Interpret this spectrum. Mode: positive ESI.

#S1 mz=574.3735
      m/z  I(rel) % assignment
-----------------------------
  168.102         5 C9H14NO2+
  170.117        11 C9H16NO2+
  188.128         5 C9H18NO3+
  253.195        16 C19H25+
  255.210         7 C19H27+
  271.205        43 C19H27O+
  273.221        27 C19H29O+
  496.340         6 C31H46NO4+ (loss of C2H6O3)
  514.352       100 C31H48NO5+ (loss of C2H4O2)
  574.372        29 precursor
Ion formula probably C33H52NO7+. RT 11.6 min.

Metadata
Source: Solanum pseudoquina
Instrument: Q Exactive Plus
Preparation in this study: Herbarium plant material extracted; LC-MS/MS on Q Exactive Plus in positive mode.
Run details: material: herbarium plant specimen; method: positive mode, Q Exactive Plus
Title: RFA Herbarium Solanum samples 2018
